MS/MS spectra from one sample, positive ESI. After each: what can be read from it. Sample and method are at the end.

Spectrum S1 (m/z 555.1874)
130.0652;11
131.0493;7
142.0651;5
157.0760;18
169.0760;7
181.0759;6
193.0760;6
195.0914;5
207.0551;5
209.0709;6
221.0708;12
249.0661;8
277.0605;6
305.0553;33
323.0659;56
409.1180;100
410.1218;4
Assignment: Fragments with one fitting formula: 157.0760 C10H9N2+, 130.0652 C9H8N+. Formula candidates: C30H27N4O7+, score 0.10. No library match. Collision energy 27.5.

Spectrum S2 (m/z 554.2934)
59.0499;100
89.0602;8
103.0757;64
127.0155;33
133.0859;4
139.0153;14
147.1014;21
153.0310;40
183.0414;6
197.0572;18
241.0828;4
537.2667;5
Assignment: Likely formula C21H45O13P ([M+NH4]+, ion C21H49NO13P+). (p = 0.75). Collision energy 27.5.
Assigned peaks: 59.0499 C3H7O+; 89.0602 C4H9O2+; 103.0757 C5H11O2+; 127.0155 C2H8O4P+; 133.0859 C6H13O3+; 139.0153 C3H8O4P+; 147.1014 C7H15O3+; 153.0310 C4H10O4P+; 183.0414 C5H12O5P+; 197.0572 C6H14O5P+; 537.2667 C21H46O13P+ (loss of NH3)
Structure candidates for C21H45O13P [M+NH4]+, most likely first: 0.38 tris[2-[2-(2-methoxyethoxy)ethoxy]ethyl] phosphate, COCCOCCOCCOP(=O)(OCCOCCOCCOC)OCCOCCOCCOC; 0.04 tris[1-[1-(2-methoxyethoxy)ethoxy]ethyl] phosphate, COCCOC(C)OC(C)OP(=O)(OC(C)OC(C)OCCOC)OC(C)OC(C)OCCOC; 0.58 other

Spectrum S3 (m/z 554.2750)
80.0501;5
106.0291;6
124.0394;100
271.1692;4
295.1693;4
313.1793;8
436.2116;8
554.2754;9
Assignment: [M+H]+ of C31H39NO8; best candidate, uncertain: CC1=CCCC2C1(C)C(OC(=O)c1cccnc1)C(OC(=O)C(O)C(C)C)C(C)(O)C2(C)C=CC1=CC(=O)OC1. (p = 0.63). Collision energy 27.5.
Assigned peaks: 80.0501 C5H6N+; 106.0291 C6H4NO+; 124.0394 C6H6NO2+; 271.1692 C18H23O2+; 295.1693 C20H23O2+; 313.1793 C20H25O3+; 436.2116 C26H30NO5+ (loss of C5H10O3); 554.2754 C31H40NO8+ precursor
Structure candidates for C31H39NO8 [M+H]+, most likely first: 0.63 CC1=CCCC2C1(C)C(OC(=O)c1cccnc1)C(OC(=O)C(O)C(C)C)C(C)(O)C2(C)C=CC1=CC(=O)OC1; 0.03 CC1=CCCC2C1(C)C(OC(=O)C(O)C(C)C)C(OC(=O)c1cccnc1)C(C)(O)C2(C)C=CC1=CC(=O)OC1 (in silico); 0.34 other

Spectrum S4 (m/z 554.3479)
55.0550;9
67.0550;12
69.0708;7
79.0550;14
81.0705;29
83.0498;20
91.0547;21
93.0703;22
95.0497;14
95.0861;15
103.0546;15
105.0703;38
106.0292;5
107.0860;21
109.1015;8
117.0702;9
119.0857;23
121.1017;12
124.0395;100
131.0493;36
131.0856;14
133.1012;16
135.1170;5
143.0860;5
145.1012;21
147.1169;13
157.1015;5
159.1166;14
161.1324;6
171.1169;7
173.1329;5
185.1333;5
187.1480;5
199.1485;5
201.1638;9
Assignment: Likely formula C33H47NO6 ([M+H]+, ion C33H48NO6+). (p = 0.76). Collision energy 27.5.
Assigned peaks: 55.0550 C4H7+; 67.0550 C5H7+; 69.0708 C5H9+; 79.0550 C6H7+; 81.0705 C6H9+; 83.0498 C5H7O+; 91.0547 C7H7+; 93.0703 C7H9+; 95.0497 C6H7O+; 95.0861 C7H11+; 103.0546 C8H7+; 105.0703 C8H9+; 106.0292 C6H4NO+; 107.0860 C8H11+; 109.1015 C8H13+; 117.0702 C9H9+; 119.0857 C9H11+; 121.1017 C9H13+; 124.0395 C6H6NO2+; 131.0493 C9H7O+; 131.0856 C10H11+; 133.1012 C10H13+; 135.1170 C10H15+; 143.0860 C11H11+; 145.1012 C11H13+; 147.1169 C11H15+; 157.1015 C12H13+; 159.1166 C12H15+; 161.1324 C12H17+; 171.1169 C13H15+; 173.1329 C13H17+; 185.1333 C14H17+; 187.1480 C14H19+; 199.1485 C15H19+; 201.1638 C15H21+

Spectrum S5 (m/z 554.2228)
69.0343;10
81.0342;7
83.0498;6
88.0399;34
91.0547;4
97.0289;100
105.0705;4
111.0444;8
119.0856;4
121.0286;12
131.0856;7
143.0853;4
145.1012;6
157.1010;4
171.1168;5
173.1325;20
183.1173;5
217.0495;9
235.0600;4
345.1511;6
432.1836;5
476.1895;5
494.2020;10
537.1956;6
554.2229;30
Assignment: Best ion formula, uncertain: C26H36NO12+. (p = 0.88). Collision energy 27.5.
Assigned peaks: 69.0343 C4H5O+; 81.0342 C5H5O+; 83.0498 C5H7O+; 88.0399 C3H6NO2+; 91.0547 C7H7+; 97.0289 C5H5O2+; 105.0705 C8H9+; 111.0444 C6H7O2+; 119.0856 C9H11+; 121.0286 C7H5O2+; 131.0856 C10H11+; 143.0853 C11H11+; 145.1012 C11H13+; 157.1010 C12H13+; 171.1168 C13H15+; 173.1325 C13H17+; 183.1173 C14H15+; 217.0495 C12H9O4+; 235.0600 C12H11O5+; 494.2020 C24H32NO10+ (loss of C2H4O2); 537.1956 C26H33O12+ (loss of NH3); 554.2229 C26H36NO12+ precursor
Structure candidates for C26H32O12 [M+NH4]+, most likely first: 0.20 O=C(OCC1(O)COC(OC2C(OCCc3ccccc3)OC(CO)C(O)C2O)C1O)c1ccc(O)cc1; 0.80 other

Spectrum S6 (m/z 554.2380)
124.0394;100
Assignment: Best ion formula, uncertain: C30H36NO9+. (p = 0.73). Collision energy 27.5.
Assigned peaks: 124.0394 C6H6NO2+

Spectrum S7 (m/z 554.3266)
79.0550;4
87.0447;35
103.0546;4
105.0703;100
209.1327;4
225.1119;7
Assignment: Formula candidates: C36H44NO4+, score 0.72. If C36H44NO4+: fragments: 225.1119 C12H17O4+, 209.1327 C16H17+, 105.0703 C8H9+, 103.0546 C8H7+, 87.0447 C4H7O2+, 79.0550 C6H7+. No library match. Collision energy 27.5.

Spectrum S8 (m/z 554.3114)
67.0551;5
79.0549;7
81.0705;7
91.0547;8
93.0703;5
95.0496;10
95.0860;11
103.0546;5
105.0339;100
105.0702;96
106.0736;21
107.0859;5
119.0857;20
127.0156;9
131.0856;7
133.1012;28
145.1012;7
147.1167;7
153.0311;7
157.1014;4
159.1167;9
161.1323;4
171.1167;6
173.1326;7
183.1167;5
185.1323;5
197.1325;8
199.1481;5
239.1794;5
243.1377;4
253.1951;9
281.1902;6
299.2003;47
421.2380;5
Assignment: Best ion formula, uncertain: C32H44NO7+. (p = 0.84). Collision energy 27.5.
Assigned peaks: 67.0551 C5H7+; 79.0549 C6H7+; 81.0705 C6H9+; 91.0547 C7H7+; 93.0703 C7H9+; 95.0496 C6H7O+; 95.0860 C7H11+; 103.0546 C8H7+; 105.0339 C7H5O+; 105.0702 C8H9+; 107.0859 C8H11+; 119.0857 C9H11+; 131.0856 C10H11+; 133.1012 C10H13+; 145.1012 C11H13+; 147.1167 C11H15+; 157.1014 C12H13+; 159.1167 C12H15+; 161.1323 C12H17+; 171.1167 C13H15+; 173.1326 C13H17+; 183.1167 C14H15+; 185.1323 C14H17+; 197.1325 C15H17+; 199.1481 C15H19+; 239.1794 C18H23+; 243.1377 C16H19O2+; 253.1951 C19H25+; 281.1902 C20H25O+; 299.2003 C20H27O2+; 421.2380 C27H33O4+ (loss of C5H11NO3)

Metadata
Species named by the depositors: Scutellaria barbata
MS platform: Q Exactive
Data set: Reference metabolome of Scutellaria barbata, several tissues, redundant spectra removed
